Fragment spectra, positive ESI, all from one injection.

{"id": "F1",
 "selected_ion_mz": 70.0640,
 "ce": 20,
 "ions": {"43.0538": [759, "C3H7+"], "42.6000": 180, "41.0249": 999}}
Result: Ion C4H8N+, likely [M+H]+ of C4H7N; structure open. This scan alone may not settle the call. It comes off at 1.2 min.
Structure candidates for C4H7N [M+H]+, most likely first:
1-Pyrroline, C1=NCCC1 32%
Butyronitrile, CCCC#N 5%
not listed 63%

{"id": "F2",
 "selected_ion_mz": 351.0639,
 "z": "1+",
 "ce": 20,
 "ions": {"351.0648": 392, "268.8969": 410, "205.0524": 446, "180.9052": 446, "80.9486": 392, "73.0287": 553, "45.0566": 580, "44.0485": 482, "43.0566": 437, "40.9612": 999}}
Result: Fragments with one fitting formula: 73.0287 C3H5O2+, 44.0485 C2H6N+. Formula: undetermined. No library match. It comes off at 1.3 min.

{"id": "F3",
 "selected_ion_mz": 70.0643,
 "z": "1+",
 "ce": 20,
 "ions": {"70.0643": [439, "precursor"], "55.6352": 99, "54.1887": 99, "51.5558": 99, "50.2728": 99, "44.6533": 99, "44.0493": [999, "C2H6N+"], "41.0248": 461}}
Result: Tentative composition C4H8N+. May be an in-source fragment. It comes off at 1.2 min.

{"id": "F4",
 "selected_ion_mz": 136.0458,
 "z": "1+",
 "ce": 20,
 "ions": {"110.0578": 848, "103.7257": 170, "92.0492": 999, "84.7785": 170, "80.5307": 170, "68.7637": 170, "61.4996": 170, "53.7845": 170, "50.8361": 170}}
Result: The ion is C4H7N3NaO+. This ion alone may not settle the call. Much of the strong signal is not assigned to this ion. It comes off at 1.1 min.

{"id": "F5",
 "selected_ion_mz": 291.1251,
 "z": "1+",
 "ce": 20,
 "ions": {"172.0525": 656, "172.0095": 595, "114.0638": [838, "C4H8N3O+"], "86.0392": 585, "72.0795": [828, "C4H10N+"], "70.0647": [767, "C4H8N+"], "60.0553": 959, "50.0138": 656, "43.0539": [666, "C3H7+"], "43.0160": 999}}
Result: [M+H]+ of C10H18N4O6; a weak lead is Argininosuccinic acid, N=C(NCCCC(N)C(=O)O)NC(CC(=O)O)C(=O)O or something close to it. Likely class: Carboxylic acids and derivatives. This scan alone may not settle the call. The spectrum may be mixed. It comes off at 1.2 min.
Structure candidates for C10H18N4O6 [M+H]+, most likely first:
Argininosuccinic acid, N=C(NCCCC(N)C(=O)O)NC(CC(=O)O)C(=O)O 50%
not listed 50%

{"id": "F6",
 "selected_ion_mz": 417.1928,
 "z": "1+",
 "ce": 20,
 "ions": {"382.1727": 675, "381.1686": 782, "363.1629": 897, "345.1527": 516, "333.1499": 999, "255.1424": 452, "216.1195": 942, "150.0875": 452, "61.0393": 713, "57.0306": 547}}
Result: Mass differences fit 3 H2O to 363.1629, C6H10O5 to 255.1424. Formula: undetermined. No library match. It comes off at 1.3 min.

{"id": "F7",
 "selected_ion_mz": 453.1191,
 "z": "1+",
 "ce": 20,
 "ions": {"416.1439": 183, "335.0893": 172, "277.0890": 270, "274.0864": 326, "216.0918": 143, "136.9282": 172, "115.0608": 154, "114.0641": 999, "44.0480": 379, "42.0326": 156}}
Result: Mass differences fit C6H8O6 to 277.0890. Fragments with one fitting formula: 44.0480 C2H6N+, 42.0326 C2H4N+. Ranked ion formulas (unconfirmed): C22H21N4O5S+ 0.09. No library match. It comes off at 1.3 min.

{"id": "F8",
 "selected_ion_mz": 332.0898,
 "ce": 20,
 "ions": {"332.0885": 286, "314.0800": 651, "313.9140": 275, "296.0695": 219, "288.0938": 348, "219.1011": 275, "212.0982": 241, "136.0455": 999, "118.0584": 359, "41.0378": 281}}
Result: Mass differences fit H2O to 314.0800, 2 H2O to 296.0695. Fragments with one fitting formula: 41.0378 C3H5+. Formula: undetermined. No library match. It comes off at 1.2 min.

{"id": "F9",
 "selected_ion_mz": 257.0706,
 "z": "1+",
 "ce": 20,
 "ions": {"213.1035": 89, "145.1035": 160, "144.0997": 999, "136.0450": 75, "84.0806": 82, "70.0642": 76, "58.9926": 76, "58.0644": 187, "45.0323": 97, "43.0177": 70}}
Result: Fragments with one fitting formula: 84.0806 C5H10N+, 70.0642 C4H8N+, 58.0644 C3H8N+, 45.0323 C2H5O+, 43.0177 C2H3O+. Formula: undetermined. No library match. It comes off at 1.3 min.

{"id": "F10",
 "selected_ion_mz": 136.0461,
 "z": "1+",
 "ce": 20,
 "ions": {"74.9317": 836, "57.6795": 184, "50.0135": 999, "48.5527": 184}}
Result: The ion is C4H7N3NaO+. This ion alone may not settle the call. Much of the strong signal is not assigned to this ion. It comes off at 1.1 min.

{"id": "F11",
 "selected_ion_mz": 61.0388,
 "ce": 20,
 "ions": {"48.7511": 214, "44.0126": [999, "CH2NO+"]}}
Result: Likely Urea, NC(N)=O (CH4N2O, [M+H]+). This scan alone may not settle the call. It comes off at 1.2 min.
Structure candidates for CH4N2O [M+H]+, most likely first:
Urea, NC(N)=O 74%
not listed 26%

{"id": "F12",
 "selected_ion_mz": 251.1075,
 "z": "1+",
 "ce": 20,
 "ions": {"233.0759": 122, "206.0872": [252, "C8H13N3NaO2+"], "191.0962": 125, "138.0525": 999, "110.0577": 125, "61.0392": 190, "58.0647": [125, "C3H8N+"], "57.0329": [125, "C3H5O+"], "51.0219": 237, "40.9612": 159}}
Result: Ion C9H16N4NaO3+, likely [M+Na]+ of C9H16N4O3; structure open. Likely class: Carboxylic acids and derivatives. This ion alone may not settle the call. It comes off at 1.3 min.

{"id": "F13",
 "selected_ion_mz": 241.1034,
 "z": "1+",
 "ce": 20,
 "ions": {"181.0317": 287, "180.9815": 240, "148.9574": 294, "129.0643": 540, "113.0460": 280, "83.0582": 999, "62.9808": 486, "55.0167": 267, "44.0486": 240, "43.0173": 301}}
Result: Fragments with one fitting formula: 55.0167 C3H3O+, 44.0486 C2H6N+, 43.0173 C2H3O+. Formula: undetermined. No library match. The spectrum may be mixed. It comes off at 1.2 min.

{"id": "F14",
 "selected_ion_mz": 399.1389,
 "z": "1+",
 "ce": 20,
 "ions": {"286.1010": 216, "250.0912": 626, "155.0458": [157, "C6H7N2O3+"], "152.0216": 163, "136.0609": 999, "130.9999": 175, "74.0228": [166, "C2H4NO2+"], "61.0404": 194, "61.0100": [204, "C2H5S+"], "45.0322": [160, "C2H5O+"]}}
Result: Tentative composition C15H23N6O5S+. Likely class: 5'-deoxyribonucleosides. It comes off at 1.2 min.

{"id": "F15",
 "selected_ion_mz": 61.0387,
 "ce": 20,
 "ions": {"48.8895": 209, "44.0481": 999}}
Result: The ion is CH5N2O+. This scan alone may not settle the call. Much of the strong signal is not assigned to this ion. It comes off at 1.2 min.

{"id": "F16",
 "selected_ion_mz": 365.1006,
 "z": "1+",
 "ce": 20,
 "ions": {"365.1006": [999, "precursor"], "247.1377": 30, "228.0858": 29, "218.0516": 30, "215.0098": 29, "203.0503": [283, "C6H12NaO6+"], "187.0578": 46, "185.0404": [111, "C6H10NaO5+"], "154.0606": 29, "138.0526": 69}}
Result: Tentative composition C12H22NaO11+. It comes off at 1.3 min.

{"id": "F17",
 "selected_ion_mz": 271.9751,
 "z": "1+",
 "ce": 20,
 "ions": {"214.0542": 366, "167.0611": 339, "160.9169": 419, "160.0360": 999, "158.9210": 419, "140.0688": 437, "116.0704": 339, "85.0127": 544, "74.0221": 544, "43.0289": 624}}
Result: Formula: undetermined. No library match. It comes off at 1.1 min.

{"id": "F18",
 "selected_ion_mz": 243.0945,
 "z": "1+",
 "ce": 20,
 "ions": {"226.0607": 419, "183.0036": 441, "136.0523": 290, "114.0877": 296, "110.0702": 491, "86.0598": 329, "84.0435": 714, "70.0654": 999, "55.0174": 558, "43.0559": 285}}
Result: Fragments with one fitting formula: 86.0598 C4H8NO+, 70.0654 C4H8N+, 55.0174 C3H3O+, 43.0559 C3H7+. Commonly read as 70.0654 (proline immonium), though other structures fit. Formula: undetermined. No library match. It comes off at 1.3 min.

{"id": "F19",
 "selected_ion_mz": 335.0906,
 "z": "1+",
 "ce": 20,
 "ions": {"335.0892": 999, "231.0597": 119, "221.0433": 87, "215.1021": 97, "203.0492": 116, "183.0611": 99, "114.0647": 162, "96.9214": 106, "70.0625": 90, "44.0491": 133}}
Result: Mass differences fit C5H8O4 to 203.0492. Fragments with one fitting formula: 44.0491 C2H6N+. Formula: undetermined. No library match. It comes off at 1.3 min.

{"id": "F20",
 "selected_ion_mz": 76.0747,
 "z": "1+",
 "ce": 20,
 "ions": {"60.0564": 90, "60.0438": [77, "C2H6NO+"], "59.3582": 41, "59.0721": 86, "58.0639": [999, "C3H8N+"], "42.0334": [86, "C2H4N+"]}}
Result: Likely Trimethylamine N-oxide, C[N+](C)(C)[O-] (C3H9NO, [M+H]+). Likely class: Organonitrogen compounds. It comes off at 1.1 min.
Structure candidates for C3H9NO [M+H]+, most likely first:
Trimethylamine N-oxide, C[N+](C)(C)[O-] 86%
not listed 14%

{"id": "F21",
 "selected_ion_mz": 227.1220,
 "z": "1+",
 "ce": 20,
 "ions": {"114.0645": [256, "C4H8N3O+"], "44.0489": [999, "C2H6N+"], "43.0286": 49}}
Result: Tentative composition C8H15N6O2+. It comes off at 1.2 min.
Structure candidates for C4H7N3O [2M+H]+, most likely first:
Creatinine, CN1CC(=O)NC1=N 30%
not listed 70%

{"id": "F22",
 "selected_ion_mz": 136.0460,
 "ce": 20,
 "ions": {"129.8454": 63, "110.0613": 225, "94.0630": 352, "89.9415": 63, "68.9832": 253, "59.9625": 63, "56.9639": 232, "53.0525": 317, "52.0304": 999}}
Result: Tentative composition C4H7N3NaO+. This ion alone may not settle the call. Much of the strong signal is not assigned to this ion. It comes off at 1.3 min.

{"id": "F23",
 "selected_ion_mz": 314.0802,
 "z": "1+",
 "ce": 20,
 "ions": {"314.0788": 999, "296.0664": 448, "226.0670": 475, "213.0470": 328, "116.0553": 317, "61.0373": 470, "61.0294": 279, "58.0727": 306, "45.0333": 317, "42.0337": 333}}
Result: Fragments with one fitting formula: 61.0294 C2H5O2+, 45.0333 C2H5O+, 42.0337 C2H4N+. Formula: undetermined. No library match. It comes off at 1.3 min.

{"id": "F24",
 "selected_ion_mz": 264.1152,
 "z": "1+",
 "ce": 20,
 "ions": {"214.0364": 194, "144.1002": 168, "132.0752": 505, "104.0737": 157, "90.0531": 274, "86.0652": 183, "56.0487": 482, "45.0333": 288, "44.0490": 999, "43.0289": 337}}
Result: Mass differences fit C5H8O4 to 132.0752. Fragments with one fitting formula: 90.0531 C3H8NO2+, 56.0487 C3H6N+, 45.0333 C2H5O+, 44.0490 C2H6N+. Formula: undetermined. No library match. It comes off at 1.3 min.

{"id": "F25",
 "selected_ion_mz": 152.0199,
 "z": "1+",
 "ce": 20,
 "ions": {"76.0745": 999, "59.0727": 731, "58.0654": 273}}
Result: Tentative composition C4H7KN3O+. This ion alone may not settle the call. Much of the strong signal is not assigned to this ion. It comes off at 1.1 min.

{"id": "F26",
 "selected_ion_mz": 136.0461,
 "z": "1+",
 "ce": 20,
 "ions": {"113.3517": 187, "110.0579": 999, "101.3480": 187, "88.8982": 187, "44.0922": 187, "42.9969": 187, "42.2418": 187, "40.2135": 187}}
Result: The ion is C4H7N3NaO+. This ion alone may not settle the call. Much of the strong signal is not assigned to this ion. It comes off at 1.1 min.

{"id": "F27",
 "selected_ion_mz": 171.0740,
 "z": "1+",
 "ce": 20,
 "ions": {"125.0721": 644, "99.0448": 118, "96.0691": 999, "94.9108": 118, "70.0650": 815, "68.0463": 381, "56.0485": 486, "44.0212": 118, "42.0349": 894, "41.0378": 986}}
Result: Ranked ion formulas (unconfirmed): C7H11N2O3+ 0.86. The first would be C7H10N2O3 as [M+H]+. If C7H11N2O3+: main product ions: 125.0721 C6H9N2O+, 99.0448 C5H7O2+, 70.0650 C4H8N+, 56.0485 C3H6N+, 42.0349 C2H4N+, 41.0378 C3H5+. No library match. It comes off at 1.3 min.

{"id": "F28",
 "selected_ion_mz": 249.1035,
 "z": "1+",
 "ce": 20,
 "ions": {"195.0146": 82, "192.9931": 108, "138.0515": 108, "136.0457": 999, "100.0339": 98, "84.0793": [74, "C5H10N+"], "83.0196": 144, "70.0261": [118, "CH5NNaO+"], "60.0438": [113, "C2H6NO+"], "53.0382": [79, "C4H5+"]}}
Result: [2M+Na]+ of C4H7N3O; best candidate, uncertain: Creatinine, CN1CC(=O)NC1=N. This ion alone may not settle the call. It comes off at 1.1 min.

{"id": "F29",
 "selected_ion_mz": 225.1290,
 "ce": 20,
 "ions": {"114.0641": 209, "44.0491": [999, "C2H6N+"], "43.0285": 47}}
Result: Ion C8H18N4NaO2+, likely [M+Na]+ of C8H18N4O2; structure open. Likely class: Carboxylic acids and derivatives. This ion alone may not settle the call. It comes off at 1.3 min.

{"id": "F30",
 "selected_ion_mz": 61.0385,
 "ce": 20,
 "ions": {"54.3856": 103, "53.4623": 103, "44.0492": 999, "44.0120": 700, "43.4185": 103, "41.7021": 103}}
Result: Tentative composition CH5N2O+. Much of the strong signal is not assigned to this ion. It comes off at 1.2 min.

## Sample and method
Sample origin: Homo sapiens
Acquired on: Bruker TIMS tof MS
Preparation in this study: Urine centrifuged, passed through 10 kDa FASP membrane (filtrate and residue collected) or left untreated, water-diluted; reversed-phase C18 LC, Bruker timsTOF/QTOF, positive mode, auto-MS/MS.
Extract: FASP filtrate
Material: urine
This injection: factor: Metabolite peak Area; sample source: Urine; chromatography: Reversed phase; Bruker Intensity Solo 1.8 C18-2 (2.1 × 100 mm 1.8 μm 90 Å)
Dataset: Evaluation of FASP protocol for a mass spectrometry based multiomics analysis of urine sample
